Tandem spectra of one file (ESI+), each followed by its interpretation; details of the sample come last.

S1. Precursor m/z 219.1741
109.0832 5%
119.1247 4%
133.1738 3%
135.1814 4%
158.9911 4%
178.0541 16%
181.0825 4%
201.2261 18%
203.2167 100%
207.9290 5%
Ion formula probably C15H23O+. This scan alone may not settle the call. Some main peaks are unassigned, so the spectrum may be mixed. It comes off at 9.2 min.

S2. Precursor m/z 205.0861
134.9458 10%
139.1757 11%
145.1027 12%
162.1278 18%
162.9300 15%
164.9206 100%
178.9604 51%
Reads as inorganic or metal-containing ion. (p = 0.80). It comes off at 10.0 min.

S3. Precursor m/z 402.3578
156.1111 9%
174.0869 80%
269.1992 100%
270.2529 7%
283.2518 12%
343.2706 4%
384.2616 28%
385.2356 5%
Ion formula C23H48NO4+; adduct and structure open. This scan alone may not settle the call. Some main peaks are unassigned, so the spectrum may be mixed. It comes off at 10.1 min.

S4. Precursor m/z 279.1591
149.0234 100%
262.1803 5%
Ion C16H23O4+, likely [M+H]+ of C16H22O4; structure open. Class: Benzene and substituted derivatives. (p = 0.98). It comes off at 10.2 min.
Fragment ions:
149.0234: C8H5O3+
Possible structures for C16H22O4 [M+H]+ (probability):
Dibutyl phthalate, CCCCOC(=O)c1ccccc1C(=O)OCCCC (0.30)
Diisobutyl phthalate, CC(C)COC(=O)c1ccccc1C(=O)OCC(C)C (0.11)
MEHP, CCCCC(CC)COC(=O)c1ccccc1C(=O)O (0.07)
Octyl hydrogen phthalate, CCCCCCCCOC(=O)c1ccccc1C(=O)O (0.05)
not listed (0.47)

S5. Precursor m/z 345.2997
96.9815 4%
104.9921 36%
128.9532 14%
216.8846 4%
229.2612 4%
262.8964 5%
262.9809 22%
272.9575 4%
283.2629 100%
Likely 2-(2-hydroxyethoxy)ethyl hexadecanoate, CCCCCCCCCCCCCCCC(=O)OCCOCCO or a close isomer (C20H40O4, [M+H]+). Class: Fatty Acyls. (p = 0.73). It comes off at 10.3 min.
Fragment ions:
283.2629: C18H35O2+ (C2H6O2 lost)
Possible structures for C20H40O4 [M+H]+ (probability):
2-(2-hydroxyethoxy)ethyl hexadecanoate, CCCCCCCCCCCCCCCC(=O)OCCOCCO (0.73)
not listed (0.27)

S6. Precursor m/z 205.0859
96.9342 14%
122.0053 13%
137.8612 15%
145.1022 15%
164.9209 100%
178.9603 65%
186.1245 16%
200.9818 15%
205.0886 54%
Reads as inorganic or metal-containing ion. This scan alone may not settle the call. (p = 0.78). It comes off at 10.4 min.

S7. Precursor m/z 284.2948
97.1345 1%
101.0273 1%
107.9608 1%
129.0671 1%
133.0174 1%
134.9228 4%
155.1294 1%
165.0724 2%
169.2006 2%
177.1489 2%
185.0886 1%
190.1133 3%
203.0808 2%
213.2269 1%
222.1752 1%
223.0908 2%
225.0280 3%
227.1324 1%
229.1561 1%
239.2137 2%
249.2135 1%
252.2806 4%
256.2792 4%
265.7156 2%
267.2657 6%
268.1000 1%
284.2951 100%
Ion formula probably C18H38NO+. It comes off at 10.5 min.

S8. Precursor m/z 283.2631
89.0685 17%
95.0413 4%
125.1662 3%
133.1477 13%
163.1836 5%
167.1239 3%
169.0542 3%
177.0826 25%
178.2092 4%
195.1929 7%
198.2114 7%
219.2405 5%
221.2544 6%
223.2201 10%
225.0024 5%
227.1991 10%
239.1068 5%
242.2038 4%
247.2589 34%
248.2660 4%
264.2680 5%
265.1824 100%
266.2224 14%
Ion formula probably C18H35O2+. This scan alone may not settle the call. Some main peaks are unassigned, so the spectrum may be mixed. It comes off at 10.5 min.

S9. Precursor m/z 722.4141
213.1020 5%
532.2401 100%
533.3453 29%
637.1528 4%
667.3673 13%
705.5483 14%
[M+Na]+ of C42H57N3O6; best candidate, uncertain: Antioxidant TH-1790, Cc1cc(C(C)(C)C)c(O)c(C)c1Cn1c(=O)n(Cc2c(C)cc(C(C)(C)C)c(O)c2C)c(=O)n(Cc2c(C)cc(C(C)(C)C)c(O)c2C)c1=O. Class: Benzene and substituted derivatives. This scan alone may not settle the call. (p = 0.53). It comes off at 10.8 min.
Fragment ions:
213.1020: C13H13N2O+
532.2401: C28H35N3NaO6+
Possible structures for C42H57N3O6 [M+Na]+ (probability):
Antioxidant TH-1790, Cc1cc(C(C)(C)C)c(O)c(C)c1Cn1c(=O)n(Cc2c(C)cc(C(C)(C)C)c(O)c2C)c(=O)n(Cc2c(C)cc(C(C)(C)C)c(O)c2C)c1=O (0.53)
CCc1cc(Cn2c(=O)n(Cc3cc(CC)c(O)c(C(C)(C)C)c3)c(=O)n(Cc3cc(CC)c(O)c(C(C)(C)C)c3)c2=O)cc(C(C)(C)C)c1O (0.03)
CC(C)c1cc(Cn2c(=O)n(Cc3cc(C(C)C)c(O)c(C(C)C)c3)c(=O)n(Cc3cc(C(C)C)c(O)c(C(C)C)c3)c2=O)cc(C(C)C)c1O (0.03)
not listed (0.41)

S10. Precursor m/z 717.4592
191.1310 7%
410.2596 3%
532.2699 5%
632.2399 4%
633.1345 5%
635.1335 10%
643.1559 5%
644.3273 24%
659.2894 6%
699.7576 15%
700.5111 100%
Ion formula probably C42H61N4O6+. This scan alone may not settle the call. Some main peaks are unassigned, so the spectrum may be mixed. It comes off at 10.8 min.

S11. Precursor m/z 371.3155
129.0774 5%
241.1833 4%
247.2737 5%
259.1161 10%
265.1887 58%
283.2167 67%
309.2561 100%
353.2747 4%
Ion formula C22H43O4+; adduct and structure open. This scan alone may not settle the call. Some main peaks are unassigned, so the spectrum may be mixed. It comes off at 11.0 min.

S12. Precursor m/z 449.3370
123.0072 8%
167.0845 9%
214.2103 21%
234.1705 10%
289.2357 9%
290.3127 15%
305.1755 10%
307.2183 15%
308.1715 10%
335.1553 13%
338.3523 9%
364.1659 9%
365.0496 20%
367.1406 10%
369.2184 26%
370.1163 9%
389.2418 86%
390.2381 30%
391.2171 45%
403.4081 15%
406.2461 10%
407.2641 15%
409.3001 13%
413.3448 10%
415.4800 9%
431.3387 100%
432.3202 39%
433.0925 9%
Ion formula probably C26H45N2O4+. This scan alone may not settle the call. Some main peaks are unassigned, so the spectrum may be mixed. It comes off at 11.2 min.

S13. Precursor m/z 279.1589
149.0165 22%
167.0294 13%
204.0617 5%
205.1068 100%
Ion formula C16H23O4+; adduct and structure open. This scan alone may not settle the call. Some main peaks are unassigned, so the spectrum may be mixed. It comes off at 11.3 min.

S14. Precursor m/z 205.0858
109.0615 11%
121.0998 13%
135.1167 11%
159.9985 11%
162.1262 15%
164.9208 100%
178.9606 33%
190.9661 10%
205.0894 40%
Reads as inorganic or metal-containing ion. This scan alone may not settle the call. (p = 0.78). It comes off at 11.3 min.

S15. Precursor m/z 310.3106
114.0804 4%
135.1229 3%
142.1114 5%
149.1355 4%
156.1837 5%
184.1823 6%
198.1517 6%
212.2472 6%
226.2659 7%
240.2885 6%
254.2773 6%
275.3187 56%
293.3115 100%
Ion formula probably C20H40NO+. This scan alone may not settle the call. Some main peaks are unassigned, so the spectrum may be mixed. It comes off at 11.5 min.

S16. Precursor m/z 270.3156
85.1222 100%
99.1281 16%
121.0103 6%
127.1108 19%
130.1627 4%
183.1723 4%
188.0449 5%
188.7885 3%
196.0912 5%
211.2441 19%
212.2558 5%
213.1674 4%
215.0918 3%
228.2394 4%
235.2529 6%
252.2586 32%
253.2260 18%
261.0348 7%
Ion formula probably C18H40N+. This scan alone may not settle the call. It comes off at 11.6 min.

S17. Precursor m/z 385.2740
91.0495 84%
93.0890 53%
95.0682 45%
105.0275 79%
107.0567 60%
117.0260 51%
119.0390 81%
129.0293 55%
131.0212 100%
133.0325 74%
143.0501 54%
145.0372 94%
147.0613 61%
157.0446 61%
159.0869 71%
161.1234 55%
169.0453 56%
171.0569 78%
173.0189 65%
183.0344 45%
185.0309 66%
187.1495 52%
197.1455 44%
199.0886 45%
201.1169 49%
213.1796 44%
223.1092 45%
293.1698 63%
Ion formula C25H37O3+; adduct and structure open. This scan alone may not settle the call. Some main peaks are unassigned, so the spectrum may be mixed. It comes off at 11.8 min.

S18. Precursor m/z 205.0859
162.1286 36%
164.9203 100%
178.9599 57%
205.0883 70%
Reads as inorganic or metal-containing ion. This scan alone may not settle the call. (p = 0.78). It comes off at 11.8 min.

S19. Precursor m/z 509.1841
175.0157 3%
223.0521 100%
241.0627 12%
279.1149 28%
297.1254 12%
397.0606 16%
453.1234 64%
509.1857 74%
Reads as metal adduct ion. (p = 0.66). It comes off at 12.1 min.

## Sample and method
Source: Homo sapiens
MS platform: LTQ Orbitrap Velos
Run details: strain: Huh7 cell line; method: positive ion mode lipidomics, LC-MS/MS; time: 48 h post infection; material: cultured cells (lipid extract); treatment: Zika virus infection
Dataset: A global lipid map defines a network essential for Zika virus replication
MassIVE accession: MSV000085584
